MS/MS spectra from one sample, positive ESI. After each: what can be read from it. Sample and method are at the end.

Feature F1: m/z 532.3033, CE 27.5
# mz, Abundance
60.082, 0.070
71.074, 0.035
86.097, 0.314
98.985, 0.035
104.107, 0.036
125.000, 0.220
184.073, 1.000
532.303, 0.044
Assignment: A weak lead: PC 18:3, C26H46NO8P, [M+H]+.

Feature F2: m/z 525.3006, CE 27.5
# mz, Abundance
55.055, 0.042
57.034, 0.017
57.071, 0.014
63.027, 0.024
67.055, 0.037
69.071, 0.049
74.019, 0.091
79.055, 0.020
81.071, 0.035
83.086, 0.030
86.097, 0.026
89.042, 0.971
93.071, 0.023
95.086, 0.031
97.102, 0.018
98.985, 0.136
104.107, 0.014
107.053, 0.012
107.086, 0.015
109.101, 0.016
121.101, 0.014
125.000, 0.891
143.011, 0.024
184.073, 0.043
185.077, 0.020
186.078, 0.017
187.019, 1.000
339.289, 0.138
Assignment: Ranked ion formulas (unconfirmed): C25H50O7PS+ (score 0.08, explains 70%). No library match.

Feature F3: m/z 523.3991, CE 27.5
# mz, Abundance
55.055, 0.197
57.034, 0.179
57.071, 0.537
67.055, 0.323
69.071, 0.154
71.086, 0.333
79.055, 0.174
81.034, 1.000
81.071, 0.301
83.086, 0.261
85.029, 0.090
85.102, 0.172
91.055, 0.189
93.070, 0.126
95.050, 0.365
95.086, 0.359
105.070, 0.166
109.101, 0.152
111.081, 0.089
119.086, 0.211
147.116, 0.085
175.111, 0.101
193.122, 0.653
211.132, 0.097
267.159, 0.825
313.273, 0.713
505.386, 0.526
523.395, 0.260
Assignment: Likely formula C31H54O6 ([M+H]+, ion C31H55O6+).

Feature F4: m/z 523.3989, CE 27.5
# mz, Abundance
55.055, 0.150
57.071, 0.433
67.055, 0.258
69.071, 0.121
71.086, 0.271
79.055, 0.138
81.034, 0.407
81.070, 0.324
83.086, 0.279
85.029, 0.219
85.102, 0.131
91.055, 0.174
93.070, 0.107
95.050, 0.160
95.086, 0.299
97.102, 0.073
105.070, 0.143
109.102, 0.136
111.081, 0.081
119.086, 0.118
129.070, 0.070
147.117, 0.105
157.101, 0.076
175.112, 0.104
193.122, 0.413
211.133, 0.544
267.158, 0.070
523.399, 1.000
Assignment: Tentative composition C31H55O6+.

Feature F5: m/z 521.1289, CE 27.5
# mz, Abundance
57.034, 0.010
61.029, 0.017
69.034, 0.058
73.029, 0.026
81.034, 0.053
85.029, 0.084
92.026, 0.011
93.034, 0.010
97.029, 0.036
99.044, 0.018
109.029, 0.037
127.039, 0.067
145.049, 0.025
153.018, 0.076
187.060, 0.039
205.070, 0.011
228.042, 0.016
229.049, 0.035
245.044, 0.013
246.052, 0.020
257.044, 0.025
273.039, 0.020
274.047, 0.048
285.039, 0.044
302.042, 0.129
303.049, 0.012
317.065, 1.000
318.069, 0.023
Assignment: Likely formula C24H24O13 ([M+H]+, ion C24H25O13+). Likely class: Flavonoids.
Chance of each structure for C24H24O13 [M+H]+: isorhamnetin 3-(6''-acetylgalactoside), COc1cc(-c2oc3cc(O)cc(O)c3c(=O)c2OC2OC(COC(C)=O)C(O)C(O)C2O)ccc1O: 15%; not listed: 85%

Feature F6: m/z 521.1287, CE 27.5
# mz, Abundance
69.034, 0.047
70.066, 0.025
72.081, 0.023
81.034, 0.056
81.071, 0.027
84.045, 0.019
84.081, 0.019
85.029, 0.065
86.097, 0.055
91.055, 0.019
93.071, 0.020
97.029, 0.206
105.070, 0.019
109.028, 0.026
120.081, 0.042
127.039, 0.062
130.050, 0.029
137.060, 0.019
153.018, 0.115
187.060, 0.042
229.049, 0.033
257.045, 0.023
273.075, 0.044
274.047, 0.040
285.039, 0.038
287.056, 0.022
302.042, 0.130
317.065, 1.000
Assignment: Likely formula C24H24O13 ([M+H]+, ion C24H25O13+). Likely class: Flavonoids.
Chance of each structure for C24H24O13 [M+H]+: isorhamnetin 3-(6''-acetylgalactoside), COc1cc(-c2oc3cc(O)cc(O)c3c(=O)c2OC2OC(COC(C)=O)C(O)C(O)C2O)ccc1O: 15%; not listed: 85%

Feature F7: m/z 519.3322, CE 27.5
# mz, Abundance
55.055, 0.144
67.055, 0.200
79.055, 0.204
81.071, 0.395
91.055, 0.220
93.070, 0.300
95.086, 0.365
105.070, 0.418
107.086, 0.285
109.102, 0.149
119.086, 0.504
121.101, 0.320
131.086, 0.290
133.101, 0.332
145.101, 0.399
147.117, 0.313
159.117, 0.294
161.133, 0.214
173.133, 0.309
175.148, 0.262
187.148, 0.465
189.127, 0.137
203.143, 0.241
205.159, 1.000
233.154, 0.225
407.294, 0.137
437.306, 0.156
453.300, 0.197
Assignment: By mass alone: 173.133 C13H17+, 147.117 C11H15+, 145.101 C11H13+, 133.101 C10H13+, 121.101 C9H13+, 119.086 C9H11+, 105.070 C8H9+, 95.086 C7H11+. No formula scored well. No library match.

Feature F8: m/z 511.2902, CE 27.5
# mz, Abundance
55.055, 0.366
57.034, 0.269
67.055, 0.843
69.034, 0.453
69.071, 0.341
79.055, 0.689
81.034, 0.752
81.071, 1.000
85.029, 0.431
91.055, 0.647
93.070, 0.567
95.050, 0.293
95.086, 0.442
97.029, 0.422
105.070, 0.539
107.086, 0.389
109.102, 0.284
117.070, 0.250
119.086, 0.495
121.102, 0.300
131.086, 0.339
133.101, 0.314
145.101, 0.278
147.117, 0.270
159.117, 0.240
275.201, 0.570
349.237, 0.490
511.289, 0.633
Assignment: Precursor loses C6H10O5 to 349.237. Tentative composition C27H43O9+.

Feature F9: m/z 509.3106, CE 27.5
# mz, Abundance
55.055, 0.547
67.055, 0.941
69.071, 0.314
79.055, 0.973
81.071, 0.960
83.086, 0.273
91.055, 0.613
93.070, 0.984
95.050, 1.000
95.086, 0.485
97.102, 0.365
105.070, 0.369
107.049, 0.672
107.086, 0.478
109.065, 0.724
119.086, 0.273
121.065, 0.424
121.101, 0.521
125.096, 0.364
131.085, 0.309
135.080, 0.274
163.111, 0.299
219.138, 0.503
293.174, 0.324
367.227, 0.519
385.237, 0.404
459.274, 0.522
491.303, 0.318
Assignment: Tentative composition C28H45O8+.

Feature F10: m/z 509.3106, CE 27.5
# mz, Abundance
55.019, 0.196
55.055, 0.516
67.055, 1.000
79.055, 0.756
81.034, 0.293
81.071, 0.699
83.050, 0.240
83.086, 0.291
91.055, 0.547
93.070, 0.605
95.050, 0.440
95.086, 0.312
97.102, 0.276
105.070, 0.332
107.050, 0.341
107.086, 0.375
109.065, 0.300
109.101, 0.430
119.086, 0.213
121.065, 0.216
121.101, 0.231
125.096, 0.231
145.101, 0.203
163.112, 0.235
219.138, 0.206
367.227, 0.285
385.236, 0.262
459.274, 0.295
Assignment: Tentative composition C28H45O8+.

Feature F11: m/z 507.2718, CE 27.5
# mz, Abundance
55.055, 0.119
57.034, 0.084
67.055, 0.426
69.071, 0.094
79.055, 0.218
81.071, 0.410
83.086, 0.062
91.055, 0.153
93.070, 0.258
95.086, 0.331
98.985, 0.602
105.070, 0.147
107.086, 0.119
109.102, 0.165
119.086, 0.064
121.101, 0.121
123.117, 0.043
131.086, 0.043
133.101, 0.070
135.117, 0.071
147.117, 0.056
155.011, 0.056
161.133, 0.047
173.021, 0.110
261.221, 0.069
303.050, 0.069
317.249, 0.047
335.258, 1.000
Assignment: Likely the lipid LPG 18:3 (C24H43O9P, [M+H]+).

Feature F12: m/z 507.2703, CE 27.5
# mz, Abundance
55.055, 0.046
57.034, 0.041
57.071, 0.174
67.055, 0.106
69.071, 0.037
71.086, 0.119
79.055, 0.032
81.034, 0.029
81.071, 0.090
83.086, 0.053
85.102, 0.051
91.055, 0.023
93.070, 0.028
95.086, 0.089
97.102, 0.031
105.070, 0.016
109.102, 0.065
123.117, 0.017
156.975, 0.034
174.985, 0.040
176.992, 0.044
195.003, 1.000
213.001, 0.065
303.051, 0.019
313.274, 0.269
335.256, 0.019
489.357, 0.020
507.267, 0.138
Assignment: Likely the lipid LPG 16:0 (C22H45O9P, [M+Na]+).

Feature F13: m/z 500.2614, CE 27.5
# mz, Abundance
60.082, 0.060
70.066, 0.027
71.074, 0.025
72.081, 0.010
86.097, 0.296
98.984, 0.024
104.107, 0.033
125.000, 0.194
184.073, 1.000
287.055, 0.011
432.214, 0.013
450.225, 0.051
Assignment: By mass alone: 86.097 C5H12N+. Ranked ion formulas (unconfirmed): C21H43NO10P+ (score 0.55, explains 80%); C26H39NNaO7+ (score 0.40, explains 80%). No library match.

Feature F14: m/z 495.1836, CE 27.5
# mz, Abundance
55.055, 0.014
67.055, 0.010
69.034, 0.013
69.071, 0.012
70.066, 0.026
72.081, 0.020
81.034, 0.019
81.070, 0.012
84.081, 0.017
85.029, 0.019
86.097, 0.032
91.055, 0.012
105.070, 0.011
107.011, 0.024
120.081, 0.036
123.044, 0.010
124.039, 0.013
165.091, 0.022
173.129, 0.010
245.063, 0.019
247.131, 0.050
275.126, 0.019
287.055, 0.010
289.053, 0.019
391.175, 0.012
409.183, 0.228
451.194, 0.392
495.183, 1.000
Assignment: Precursor loses CO2 to 451.194, C3H2O3 to 409.183. Likely formula C22H32O11 ([M+Na]+, ion C22H32NaO11+).

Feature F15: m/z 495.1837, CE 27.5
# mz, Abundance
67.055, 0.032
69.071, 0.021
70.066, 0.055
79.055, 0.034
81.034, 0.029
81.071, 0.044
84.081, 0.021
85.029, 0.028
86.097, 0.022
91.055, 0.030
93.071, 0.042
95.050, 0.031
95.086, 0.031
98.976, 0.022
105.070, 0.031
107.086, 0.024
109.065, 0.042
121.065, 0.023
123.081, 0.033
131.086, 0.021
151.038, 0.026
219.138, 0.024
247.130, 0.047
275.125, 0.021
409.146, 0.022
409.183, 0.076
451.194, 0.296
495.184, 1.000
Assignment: Precursor loses CO2 to 451.194, C3H2O3 to 409.183. By mass alone: 123.081 C8H11O+, 109.065 C7H9O+, 107.086 C8H11+, 105.070 C8H9+, 95.086 C7H11+, 95.050 C6H7O+, 91.055 C7H7+, 85.029 C4H5O2+. No formula scored well. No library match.

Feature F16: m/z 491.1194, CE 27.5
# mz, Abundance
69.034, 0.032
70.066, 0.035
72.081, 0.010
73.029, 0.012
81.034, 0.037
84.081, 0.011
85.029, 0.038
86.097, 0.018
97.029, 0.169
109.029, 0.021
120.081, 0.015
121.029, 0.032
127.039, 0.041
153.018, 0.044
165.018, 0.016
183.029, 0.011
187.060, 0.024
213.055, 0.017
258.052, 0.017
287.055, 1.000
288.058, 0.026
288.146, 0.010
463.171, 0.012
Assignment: Likely kaempferol-O-acetylhexoside, CC(=O)OCC1OC(Oc2c(-c3ccc(O)cc3)oc3cc(O)cc(O)c3c2=O)C(O)C(O)C1O or a close isomer (C23H22O12, [M+H]+). Likely class: Flavonoids.
Chance of each structure for C23H22O12 [M+H]+: kaempferol-O-acetylhexoside, CC(=O)OCC1OC(Oc2c(-c3ccc(O)cc3)oc3cc(O)cc(O)c3c2=O)C(O)C(O)C1O: 20%; not listed: 80%

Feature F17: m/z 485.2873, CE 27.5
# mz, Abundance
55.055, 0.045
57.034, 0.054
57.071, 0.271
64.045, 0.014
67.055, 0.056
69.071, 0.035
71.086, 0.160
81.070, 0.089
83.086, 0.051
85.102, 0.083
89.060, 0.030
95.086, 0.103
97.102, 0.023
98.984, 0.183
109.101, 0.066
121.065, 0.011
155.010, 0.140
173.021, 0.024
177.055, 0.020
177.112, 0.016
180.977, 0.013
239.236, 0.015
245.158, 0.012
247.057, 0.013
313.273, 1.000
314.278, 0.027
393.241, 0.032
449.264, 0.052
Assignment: A weak lead: LPG 16:0, C22H45O9P, [M+H]+.

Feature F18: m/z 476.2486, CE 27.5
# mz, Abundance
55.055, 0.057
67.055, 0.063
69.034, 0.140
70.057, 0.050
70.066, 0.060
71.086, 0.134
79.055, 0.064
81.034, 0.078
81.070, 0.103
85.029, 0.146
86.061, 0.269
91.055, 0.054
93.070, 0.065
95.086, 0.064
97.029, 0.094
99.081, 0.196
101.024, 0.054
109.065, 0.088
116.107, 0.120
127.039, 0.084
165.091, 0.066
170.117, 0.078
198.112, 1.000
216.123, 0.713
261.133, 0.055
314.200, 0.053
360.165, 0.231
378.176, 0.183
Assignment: Tentative composition C22H38NO10+.

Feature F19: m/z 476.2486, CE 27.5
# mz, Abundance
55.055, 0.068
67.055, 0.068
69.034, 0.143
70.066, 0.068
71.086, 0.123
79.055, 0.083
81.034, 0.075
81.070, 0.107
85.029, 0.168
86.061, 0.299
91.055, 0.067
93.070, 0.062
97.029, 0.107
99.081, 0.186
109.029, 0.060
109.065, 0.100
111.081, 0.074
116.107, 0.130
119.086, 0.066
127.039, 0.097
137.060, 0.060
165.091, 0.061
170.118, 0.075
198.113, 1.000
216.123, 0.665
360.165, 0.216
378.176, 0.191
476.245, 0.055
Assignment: Tentative composition C22H38NO10+.

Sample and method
Source given for the study: Vachellia farnesiana
Mass spectrometer: Q Exactive
Title: Reference metabolome of Vachellia farnesiana, several tissues, redundant spectra removed
